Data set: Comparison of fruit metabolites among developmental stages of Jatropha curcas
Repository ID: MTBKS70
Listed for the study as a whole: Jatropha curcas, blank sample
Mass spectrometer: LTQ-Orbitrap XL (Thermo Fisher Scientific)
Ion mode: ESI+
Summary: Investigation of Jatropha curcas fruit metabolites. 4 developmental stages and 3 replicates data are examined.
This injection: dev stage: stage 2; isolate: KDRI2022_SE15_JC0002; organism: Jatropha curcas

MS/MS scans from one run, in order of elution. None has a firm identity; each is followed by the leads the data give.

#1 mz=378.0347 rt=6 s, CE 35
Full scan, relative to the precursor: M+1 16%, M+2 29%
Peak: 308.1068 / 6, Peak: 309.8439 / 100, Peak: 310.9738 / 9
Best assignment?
Reads as inorganic or metal-containing ion. This scan alone may not settle the call.

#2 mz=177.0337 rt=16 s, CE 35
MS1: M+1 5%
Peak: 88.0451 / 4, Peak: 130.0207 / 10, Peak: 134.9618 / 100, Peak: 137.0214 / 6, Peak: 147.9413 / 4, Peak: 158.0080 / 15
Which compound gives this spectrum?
Reads as inorganic or metal-containing ion. This scan alone may not settle the call.

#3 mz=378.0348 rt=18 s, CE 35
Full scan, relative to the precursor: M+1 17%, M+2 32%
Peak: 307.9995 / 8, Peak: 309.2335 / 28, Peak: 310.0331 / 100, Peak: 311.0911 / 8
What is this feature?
Reads as inorganic or metal-containing ion. This scan alone may not settle the call.

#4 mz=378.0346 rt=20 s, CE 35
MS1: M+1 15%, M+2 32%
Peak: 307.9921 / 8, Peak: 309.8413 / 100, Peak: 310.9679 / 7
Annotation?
Reads as inorganic or metal-containing ion. This scan alone may not settle the call.

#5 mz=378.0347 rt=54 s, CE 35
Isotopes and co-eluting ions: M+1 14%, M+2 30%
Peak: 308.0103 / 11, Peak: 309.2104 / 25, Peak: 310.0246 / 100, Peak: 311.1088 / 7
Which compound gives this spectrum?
Reads as inorganic or metal-containing ion. This scan alone may not settle the call.

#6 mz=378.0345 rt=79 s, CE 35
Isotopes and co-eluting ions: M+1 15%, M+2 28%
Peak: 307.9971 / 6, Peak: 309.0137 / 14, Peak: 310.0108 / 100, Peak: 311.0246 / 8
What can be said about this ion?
Reads as inorganic or metal-containing ion. This scan alone may not settle the call.

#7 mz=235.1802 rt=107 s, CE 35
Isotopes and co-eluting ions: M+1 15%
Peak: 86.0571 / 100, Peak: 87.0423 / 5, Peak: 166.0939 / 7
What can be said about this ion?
Best ion formula, uncertain: C14H23N2O+. This scan alone may not settle the call. Much of the strong signal is not assigned to this ion.

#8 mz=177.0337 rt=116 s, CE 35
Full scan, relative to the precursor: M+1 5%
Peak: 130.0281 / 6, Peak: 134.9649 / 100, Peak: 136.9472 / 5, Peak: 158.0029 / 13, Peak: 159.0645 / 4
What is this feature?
Reads as inorganic or metal-containing ion. This scan alone may not settle the call.

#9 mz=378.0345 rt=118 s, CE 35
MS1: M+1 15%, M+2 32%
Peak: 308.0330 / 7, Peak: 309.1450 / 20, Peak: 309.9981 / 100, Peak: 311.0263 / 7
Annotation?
Reads as inorganic or metal-containing ion. This scan alone may not settle the call.

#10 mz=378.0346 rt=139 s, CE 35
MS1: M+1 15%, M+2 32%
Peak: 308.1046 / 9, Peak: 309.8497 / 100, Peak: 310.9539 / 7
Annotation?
Reads as inorganic or metal-containing ion. This scan alone may not settle the call.

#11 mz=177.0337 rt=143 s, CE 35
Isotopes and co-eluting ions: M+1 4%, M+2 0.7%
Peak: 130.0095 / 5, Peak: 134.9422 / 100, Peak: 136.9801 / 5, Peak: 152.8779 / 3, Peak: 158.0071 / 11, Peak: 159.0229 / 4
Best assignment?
Reads as inorganic or metal-containing ion. This scan alone may not settle the call.

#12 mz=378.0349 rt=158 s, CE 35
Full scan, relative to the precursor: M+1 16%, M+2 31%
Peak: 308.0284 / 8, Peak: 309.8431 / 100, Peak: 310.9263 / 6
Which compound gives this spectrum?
Reads as inorganic or metal-containing ion. This scan alone may not settle the call.

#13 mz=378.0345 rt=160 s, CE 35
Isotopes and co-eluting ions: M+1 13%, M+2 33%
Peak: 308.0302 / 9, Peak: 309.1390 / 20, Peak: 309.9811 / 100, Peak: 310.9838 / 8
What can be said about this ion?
Reads as inorganic or metal-containing ion. This scan alone may not settle the call.

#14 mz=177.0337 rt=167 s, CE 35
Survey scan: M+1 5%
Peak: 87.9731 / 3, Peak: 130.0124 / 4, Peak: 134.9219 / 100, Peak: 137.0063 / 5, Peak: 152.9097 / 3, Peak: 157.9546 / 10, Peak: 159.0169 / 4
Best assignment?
Reads as inorganic or metal-containing ion. This scan alone may not settle the call.

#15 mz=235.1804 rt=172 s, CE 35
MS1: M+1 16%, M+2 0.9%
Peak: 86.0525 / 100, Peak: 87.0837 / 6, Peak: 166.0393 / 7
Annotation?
Best ion formula, uncertain: C14H23N2O+. This scan alone may not settle the call. Much of the strong signal is not assigned to this ion.

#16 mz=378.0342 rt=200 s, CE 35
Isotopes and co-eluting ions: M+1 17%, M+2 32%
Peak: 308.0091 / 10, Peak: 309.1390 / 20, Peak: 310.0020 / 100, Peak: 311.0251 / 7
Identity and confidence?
Reads as inorganic or metal-containing ion. This scan alone may not settle the call.

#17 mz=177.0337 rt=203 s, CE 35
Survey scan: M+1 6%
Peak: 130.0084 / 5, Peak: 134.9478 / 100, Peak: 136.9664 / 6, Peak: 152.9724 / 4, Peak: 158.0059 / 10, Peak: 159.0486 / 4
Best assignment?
Reads as inorganic or metal-containing ion. This scan alone may not settle the call.

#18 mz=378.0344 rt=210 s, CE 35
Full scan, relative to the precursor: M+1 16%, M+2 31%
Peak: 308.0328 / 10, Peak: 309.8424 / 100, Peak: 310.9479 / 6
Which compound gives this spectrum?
Reads as inorganic or metal-containing ion. This scan alone may not settle the call.

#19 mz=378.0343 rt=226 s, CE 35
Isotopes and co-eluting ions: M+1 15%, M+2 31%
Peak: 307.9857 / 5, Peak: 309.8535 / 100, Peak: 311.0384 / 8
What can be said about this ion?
Reads as inorganic or metal-containing ion. This scan alone may not settle the call.

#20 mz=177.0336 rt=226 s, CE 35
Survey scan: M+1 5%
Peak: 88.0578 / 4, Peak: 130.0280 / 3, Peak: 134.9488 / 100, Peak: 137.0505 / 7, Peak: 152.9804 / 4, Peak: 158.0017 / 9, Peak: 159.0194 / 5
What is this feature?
Reads as inorganic or metal-containing ion. This scan alone may not settle the call.

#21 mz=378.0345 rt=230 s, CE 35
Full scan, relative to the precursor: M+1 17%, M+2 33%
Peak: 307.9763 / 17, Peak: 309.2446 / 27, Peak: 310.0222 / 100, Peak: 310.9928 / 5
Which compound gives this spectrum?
Reads as inorganic or metal-containing ion. This scan alone may not settle the call.

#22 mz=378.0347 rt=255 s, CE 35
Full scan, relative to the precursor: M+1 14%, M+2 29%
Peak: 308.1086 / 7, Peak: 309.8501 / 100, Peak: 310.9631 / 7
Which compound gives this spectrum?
Reads as inorganic or metal-containing ion. This scan alone may not settle the call.

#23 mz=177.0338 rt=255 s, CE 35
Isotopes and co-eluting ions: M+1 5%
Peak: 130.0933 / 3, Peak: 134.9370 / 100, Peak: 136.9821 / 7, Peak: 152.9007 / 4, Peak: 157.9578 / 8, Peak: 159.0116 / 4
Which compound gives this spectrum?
Reads as inorganic or metal-containing ion.

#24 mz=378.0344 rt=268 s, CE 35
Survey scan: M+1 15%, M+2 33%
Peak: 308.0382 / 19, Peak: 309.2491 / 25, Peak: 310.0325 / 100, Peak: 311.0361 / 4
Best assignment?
Reads as inorganic or metal-containing ion. This scan alone may not settle the call.

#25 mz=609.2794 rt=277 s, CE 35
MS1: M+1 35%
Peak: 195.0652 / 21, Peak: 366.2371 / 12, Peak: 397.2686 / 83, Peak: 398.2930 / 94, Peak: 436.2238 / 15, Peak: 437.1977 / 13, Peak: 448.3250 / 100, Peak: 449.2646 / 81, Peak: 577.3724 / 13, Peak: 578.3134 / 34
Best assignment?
Best ion formula, uncertain: C33H41N2O9+. This scan alone may not settle the call.

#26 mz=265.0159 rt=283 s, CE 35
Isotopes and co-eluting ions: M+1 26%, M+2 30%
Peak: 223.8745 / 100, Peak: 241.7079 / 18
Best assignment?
Reads as inorganic or metal-containing ion. This scan alone may not settle the call.

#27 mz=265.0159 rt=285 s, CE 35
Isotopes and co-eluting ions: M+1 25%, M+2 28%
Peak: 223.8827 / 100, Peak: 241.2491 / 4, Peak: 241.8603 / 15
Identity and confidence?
Reads as inorganic or metal-containing ion. This scan alone may not settle the call.

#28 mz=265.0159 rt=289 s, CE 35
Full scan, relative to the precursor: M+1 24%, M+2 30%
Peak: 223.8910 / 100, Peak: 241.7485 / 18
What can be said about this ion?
Reads as inorganic or metal-containing ion. This scan alone may not settle the call.

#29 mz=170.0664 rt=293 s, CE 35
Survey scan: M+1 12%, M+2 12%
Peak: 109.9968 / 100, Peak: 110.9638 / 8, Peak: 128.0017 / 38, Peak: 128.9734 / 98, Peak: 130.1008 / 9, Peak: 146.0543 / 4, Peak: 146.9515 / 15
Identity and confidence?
Reads as magnesium adduct ion (MgC7H11N2Na+). This scan alone may not settle the call.

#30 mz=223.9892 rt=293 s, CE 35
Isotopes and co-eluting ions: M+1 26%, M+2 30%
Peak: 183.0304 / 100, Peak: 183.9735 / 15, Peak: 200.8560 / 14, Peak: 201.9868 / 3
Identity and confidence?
Reads as inorganic or metal-containing ion. This scan alone may not settle the call.

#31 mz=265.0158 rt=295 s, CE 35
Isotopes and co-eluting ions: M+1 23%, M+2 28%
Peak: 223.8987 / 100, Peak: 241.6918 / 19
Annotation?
Reads as inorganic or metal-containing ion. This scan alone may not settle the call.

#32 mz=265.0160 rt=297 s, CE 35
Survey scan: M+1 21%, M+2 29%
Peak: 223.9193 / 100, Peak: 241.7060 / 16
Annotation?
Reads as inorganic or metal-containing ion. This scan alone may not settle the call.

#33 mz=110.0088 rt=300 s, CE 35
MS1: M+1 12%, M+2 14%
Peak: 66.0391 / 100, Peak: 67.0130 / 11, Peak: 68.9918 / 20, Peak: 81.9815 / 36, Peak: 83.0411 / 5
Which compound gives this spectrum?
Reads as inorganic or metal-containing ion. This scan alone may not settle the call.

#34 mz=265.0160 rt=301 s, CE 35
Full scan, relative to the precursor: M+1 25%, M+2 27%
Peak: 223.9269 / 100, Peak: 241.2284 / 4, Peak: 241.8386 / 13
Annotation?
Reads as inorganic or metal-containing ion.
